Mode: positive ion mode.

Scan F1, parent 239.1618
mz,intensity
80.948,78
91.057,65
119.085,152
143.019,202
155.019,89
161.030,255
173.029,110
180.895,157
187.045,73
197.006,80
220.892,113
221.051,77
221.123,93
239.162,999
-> Best ion formula, uncertain: C12H24NaO3+. This ion alone may not settle the call. Elutes at 264 s.

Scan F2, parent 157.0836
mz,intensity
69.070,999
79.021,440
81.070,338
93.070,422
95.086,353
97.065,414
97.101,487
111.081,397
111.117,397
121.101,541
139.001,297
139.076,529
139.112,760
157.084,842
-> Ion C6H14NaO3+, likely [M+Na]+ of C6H14O3; structure open. Elutes at 260 s.

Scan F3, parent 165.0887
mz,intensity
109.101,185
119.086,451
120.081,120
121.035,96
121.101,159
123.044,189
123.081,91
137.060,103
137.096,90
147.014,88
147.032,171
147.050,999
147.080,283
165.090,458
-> Fragments with one fitting formula: 147.080 C10H11O+, 123.081 C8H11O+, 120.081 C8H10N+, 109.101 C8H13+. Elutes at 262 s.

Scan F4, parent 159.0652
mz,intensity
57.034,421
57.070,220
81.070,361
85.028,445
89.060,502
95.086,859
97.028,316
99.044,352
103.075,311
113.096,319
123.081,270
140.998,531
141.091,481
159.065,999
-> Ion C7H11O4+, likely [M+H]+ of C7H10O4; structure open. Elutes at 263 s.
Peak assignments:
159.065: C7H11O4+ (precursor)
103.075: C5H11O2+ loss of C2O2
99.044: C5H7O2+ loss of C2H4O2
97.028: C5H5O2+ loss of C2H6O2
89.060: C4H9O2+ loss of C3H2O2
85.028: C4H5O2+ loss of C3H6O2
81.070: C6H9+ loss of CH2O4
57.070: C4H9+
57.034: C3H5O+

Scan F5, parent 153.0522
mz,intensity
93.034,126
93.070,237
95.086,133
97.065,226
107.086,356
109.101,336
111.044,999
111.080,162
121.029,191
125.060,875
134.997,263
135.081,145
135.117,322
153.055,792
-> Fragments with one fitting formula: 111.044 C6H7O2+, 97.065 C6H9O+. Elutes at 261 s.

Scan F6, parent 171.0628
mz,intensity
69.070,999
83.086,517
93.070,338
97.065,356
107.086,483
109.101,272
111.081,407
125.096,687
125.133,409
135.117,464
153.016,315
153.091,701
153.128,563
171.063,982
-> Ion C6H12NaO4+, likely [M+Na]+ of C6H12O4; structure open. Elutes at 268 s.

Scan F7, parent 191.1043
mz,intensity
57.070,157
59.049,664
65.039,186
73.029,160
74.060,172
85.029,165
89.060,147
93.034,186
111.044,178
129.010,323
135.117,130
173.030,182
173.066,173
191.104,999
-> Best ion formula, uncertain: C10H16NaO2+. Elutes at 265 s.
Peak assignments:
191.104: C10H16NaO2+ (precursor)
111.044: C6H7O2+ loss of C4H9Na
93.034: C6H5O+ loss of C4H11NaO
85.029: C4H5O2+
73.029: C3H5O2+
65.039: C5H5+
59.049: C3H7O+
57.070: C4H9+

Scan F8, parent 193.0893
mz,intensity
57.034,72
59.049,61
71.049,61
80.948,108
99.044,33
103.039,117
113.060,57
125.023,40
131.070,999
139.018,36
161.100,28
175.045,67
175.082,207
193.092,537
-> Formula candidates: C8H17O3S+ 0.82. If right, neutral C8H16O3S, [M+H]+. If C8H17O3S+: fragment formulas: 131.070 C6H11O3+, 113.060 C6H9O2+, 103.039 C4H7O3+, 71.049 C4H7O+, 59.049 C3H7O+, 57.034 C3H5O+. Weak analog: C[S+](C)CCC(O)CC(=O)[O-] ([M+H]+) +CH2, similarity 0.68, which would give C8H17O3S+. Elutes at 266 s.

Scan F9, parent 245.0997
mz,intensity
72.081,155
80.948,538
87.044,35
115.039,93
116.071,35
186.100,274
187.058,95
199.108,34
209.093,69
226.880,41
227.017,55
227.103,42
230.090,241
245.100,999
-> Fragments with one fitting formula: 116.071 C5H10NO2+, 87.044 C4H7O2+, 72.081 C4H10N+. Elutes at 258 s.

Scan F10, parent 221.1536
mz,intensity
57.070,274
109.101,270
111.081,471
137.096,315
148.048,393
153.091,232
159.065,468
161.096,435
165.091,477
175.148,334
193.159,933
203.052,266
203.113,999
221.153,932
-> Ion C14H21O2+, likely [M+H]+ of C14H20O2; structure open. Elutes at 259 s.
Peak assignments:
221.153: C14H21O2+ (precursor)
193.159: C13H21O+ loss of CO
175.148: C13H19+ loss of CH2O2
165.091: C10H13O2+ loss of C4H8
161.096: C11H13O+ loss of C3H8O
153.091: C9H13O2+ loss of C5H8
137.096: C9H13O+ loss of C5H8O
111.081: C7H11O+
109.101: C8H13+
57.070: C4H9+
Chance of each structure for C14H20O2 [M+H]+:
2,6-Di-tert-butyl-1,4-benzoquinone, CC(C)(C)C1=CC(=O)C=C(C(C)(C)C)C1=O 0.06
3,5-Di-tert-butyl-o-benzoquinone, CC(C)(C)C1=CC(=O)C(=O)C(C(C)(C)C)=C1 0.06
not listed 0.88

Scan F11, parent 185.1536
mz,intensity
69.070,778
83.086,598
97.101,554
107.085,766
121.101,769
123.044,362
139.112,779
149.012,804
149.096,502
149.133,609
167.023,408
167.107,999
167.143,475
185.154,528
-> Ion formula C11H21O2+; adduct and structure open. Elutes at 259 s.
Peak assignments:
185.154: C11H21O2+ (precursor)
167.143: C11H19O+ loss of H2O
149.133: C11H17+ loss of 2 H2O
139.112: C9H15O+ loss of C2H6O
121.101: C9H13+ loss of C2H8O2
107.085: C8H11+ loss of C3H10O2
97.101: C7H13+ loss of C4H8O2
83.086: C6H11+
69.070: C5H9+

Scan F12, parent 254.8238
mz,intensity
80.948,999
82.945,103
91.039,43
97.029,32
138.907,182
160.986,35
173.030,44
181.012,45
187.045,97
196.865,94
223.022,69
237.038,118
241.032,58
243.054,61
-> Reads as salt cluster ion (Cl4Na5+). Elutes at 256 s.

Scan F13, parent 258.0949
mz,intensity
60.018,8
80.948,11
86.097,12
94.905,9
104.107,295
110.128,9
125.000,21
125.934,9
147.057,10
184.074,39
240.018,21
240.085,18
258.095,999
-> [M+Na]+ of C9H17NO6; a weak lead is Methyl 2-acetamido-2-deoxy-glucopyranoside, COC1OC(CO)C(O)C(O)C1NC(C)=O or something close to it. This ion alone may not settle the call. Elutes at 264 s.
Peak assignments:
258.095: C9H17NNaO6+ (precursor)
184.074: C9H12O4+•
104.107: C5H14NO+

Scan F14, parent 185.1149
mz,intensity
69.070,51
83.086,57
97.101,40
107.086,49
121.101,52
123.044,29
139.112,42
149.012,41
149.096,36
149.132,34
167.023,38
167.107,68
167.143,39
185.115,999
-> Best ion formula, uncertain: C8H18NaO3+. This scan alone may not settle the call. Elutes at 259 s.

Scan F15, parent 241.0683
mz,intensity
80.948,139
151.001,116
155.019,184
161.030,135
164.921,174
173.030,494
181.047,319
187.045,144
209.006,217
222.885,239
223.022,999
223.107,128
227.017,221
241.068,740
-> Ion formula C9H14NaO6+; adduct and structure open. Elutes at 270 s.

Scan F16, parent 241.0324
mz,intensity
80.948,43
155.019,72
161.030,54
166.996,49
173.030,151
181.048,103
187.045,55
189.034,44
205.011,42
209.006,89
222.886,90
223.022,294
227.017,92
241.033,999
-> Neutral losses: H2O to 223.022, CH4O to 209.006, 2 H2O to 205.011. Elutes at 259 s.

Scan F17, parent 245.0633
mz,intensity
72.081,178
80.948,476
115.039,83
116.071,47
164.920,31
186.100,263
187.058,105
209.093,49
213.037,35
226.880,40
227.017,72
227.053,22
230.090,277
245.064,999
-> Fragments with one fitting formula: 115.039 C5H7O3+. Elutes at 269 s.

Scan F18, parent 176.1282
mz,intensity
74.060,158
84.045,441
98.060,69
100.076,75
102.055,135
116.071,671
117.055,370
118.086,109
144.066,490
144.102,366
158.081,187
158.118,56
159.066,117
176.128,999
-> Ion C8H18NO3+, likely [M+H]+ of C8H17NO3; structure open. Elutes at 255 s.
Peak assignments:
176.128: C8H18NO3+ (precursor)
158.118: C8H16NO2+ loss of H2O
144.102: C7H14NO2+ loss of CH4O
118.086: C5H12NO2+ loss of C3H6O
117.055: C5H9O3+ loss of C3H9N
116.071: C5H10NO2+ loss of C3H8O
102.055: C4H8NO2+ loss of C4H10O
100.076: C5H10NO+ loss of C3H8O2
98.060: C5H8NO+ loss of C3H10O2
84.045: C4H6NO+ loss of C4H12O2
74.060: C3H8NO+

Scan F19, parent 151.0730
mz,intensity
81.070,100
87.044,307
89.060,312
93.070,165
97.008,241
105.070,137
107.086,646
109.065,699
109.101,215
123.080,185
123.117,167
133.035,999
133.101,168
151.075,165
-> Ion formula C9H11O2+; adduct and structure open. Elutes at 263 s.
Peak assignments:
151.075: C9H11O2+ (precursor)
123.080: C8H11O+ loss of CO
109.065: C7H9O+ loss of C2H2O
107.086: C8H11+ loss of CO2
105.070: C8H9+ loss of CH2O2
93.070: C7H9+ loss of C2H2O2
87.044: C4H7O2+ loss of C5H4
81.070: C6H9+ loss of C3H2O2

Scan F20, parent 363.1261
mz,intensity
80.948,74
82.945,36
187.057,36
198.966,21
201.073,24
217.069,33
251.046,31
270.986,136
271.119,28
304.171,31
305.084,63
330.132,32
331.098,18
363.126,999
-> Ion C13H24NaO10+, likely [M+Na]+ of C13H24O10; structure open. Elutes at 270 s.

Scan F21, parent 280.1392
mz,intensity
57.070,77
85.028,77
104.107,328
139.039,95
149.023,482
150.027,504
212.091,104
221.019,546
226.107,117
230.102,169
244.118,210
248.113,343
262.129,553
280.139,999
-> Ion C11H22NO7+, likely [M+H]+ of C11H21NO7; structure open. Elutes at 256 s.
Peak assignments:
280.139: C11H22NO7+ (precursor)
262.129: C11H20NO6+ loss of H2O
248.113: C10H18NO6+ loss of CH4O
244.118: C11H18NO5+ loss of 2 H2O
230.102: C10H16NO5+ loss of CH6O2
226.107: C11H16NO4+ loss of 3 H2O
212.091: C10H14NO4+ loss of CH8O3
149.023: C8H5O3+
139.039: C7H7O3+
104.107: C5H14NO+
85.028: C4H5O2+
57.070: C4H9+

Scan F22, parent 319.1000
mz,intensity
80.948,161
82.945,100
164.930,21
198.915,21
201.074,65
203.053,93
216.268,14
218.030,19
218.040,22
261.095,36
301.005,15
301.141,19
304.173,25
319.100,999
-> Ion C11H20NaO9+, likely [M+Na]+ of C11H20O9; structure open. Elutes at 271 s.

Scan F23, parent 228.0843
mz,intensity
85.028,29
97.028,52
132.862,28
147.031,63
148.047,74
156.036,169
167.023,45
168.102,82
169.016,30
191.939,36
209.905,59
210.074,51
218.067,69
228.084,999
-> Neutral losses: H2O to 210.074. Fragments with one fitting formula: 85.028 C4H5O2+. Elutes at 257 s.

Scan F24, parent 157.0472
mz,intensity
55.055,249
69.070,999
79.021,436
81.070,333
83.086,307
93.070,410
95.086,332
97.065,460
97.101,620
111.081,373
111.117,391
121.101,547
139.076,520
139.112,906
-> Best ion formula, uncertain: C5H10NaO4+. Some main peaks are unassigned, so the spectrum may be mixed. Elutes at 259 s.

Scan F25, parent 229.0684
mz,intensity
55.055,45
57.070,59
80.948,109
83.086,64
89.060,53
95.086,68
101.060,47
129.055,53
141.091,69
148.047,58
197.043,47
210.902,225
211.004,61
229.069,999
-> Ion C8H14NaO6+, likely [M+Na]+ of C8H14O6; structure open. Elutes at 264 s.
Peak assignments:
229.069: C8H14NaO6+ (precursor)
197.043: C7H10NaO5+ loss of CH4O
129.055: C6H9O3+
101.060: C5H9O2+
89.060: C4H9O2+
83.086: C6H11+
57.070: C4H9+
55.055: C4H7+

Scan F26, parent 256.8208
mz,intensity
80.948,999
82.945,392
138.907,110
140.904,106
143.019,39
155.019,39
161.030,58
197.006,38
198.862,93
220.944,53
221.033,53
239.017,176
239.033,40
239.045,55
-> Likely inorganic or metal-containing ion. Elutes at 271 s.

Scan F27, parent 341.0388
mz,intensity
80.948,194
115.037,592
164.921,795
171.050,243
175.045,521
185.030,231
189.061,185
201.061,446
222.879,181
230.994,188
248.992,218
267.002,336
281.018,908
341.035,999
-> Neutral losses: C2H4O2 to 281.018. Elutes at 257 s.

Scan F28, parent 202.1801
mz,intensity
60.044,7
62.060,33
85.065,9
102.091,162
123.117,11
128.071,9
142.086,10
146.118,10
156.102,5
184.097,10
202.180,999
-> Likely 4-Hydroxy-1-(2-hydroxyethyl)-2,2,6,6-tetramethylpiperidine, CC1(C)CC(O)CC(C)(C)N1CCO (C11H23NO2, [M+H]+). Elutes at 267 s.
Peak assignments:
202.180: C11H24NO2+ (precursor)
146.118: C7H16NO2+ loss of C4H8
123.117: C9H15+ loss of C2H9NO2
102.091: C5H12NO+
85.065: C5H9O+
62.060: C2H8NO+
60.044: C2H6NO+
Chance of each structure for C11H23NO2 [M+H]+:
4-Hydroxy-1-(2-hydroxyethyl)-2,2,6,6-tetramethylpiperidine, CC1(C)CC(O)CC(C)(C)N1CCO 0.78
1-(2-hydroxyethyl)-2,2,5,6-tetramethylpiperidin-4-ol, CC1C(O)CC(C)(C)N(CCO)C1C 0.04
1-(2-hydroxyethyl)-2,2,5,5-tetramethylpiperidin-4-ol, CC1(C)CN(CCO)C(C)(C)CC1O 0.04
not listed 0.14

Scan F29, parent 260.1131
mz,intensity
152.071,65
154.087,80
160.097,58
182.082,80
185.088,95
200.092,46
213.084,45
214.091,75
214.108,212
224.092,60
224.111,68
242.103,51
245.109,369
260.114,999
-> Ion C11H18NO6+, likely [M+H]+ of C11H17NO6; structure open. Elutes at 263 s.

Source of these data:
Listed for the study as a whole: Synechococcus, environmental samples
Instrument: Q Exactive HF
Preparation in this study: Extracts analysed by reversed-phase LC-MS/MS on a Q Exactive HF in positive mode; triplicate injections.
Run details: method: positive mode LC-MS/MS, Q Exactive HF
Dataset: DOM Interlab-LCMS 2021 - Lab24
Repository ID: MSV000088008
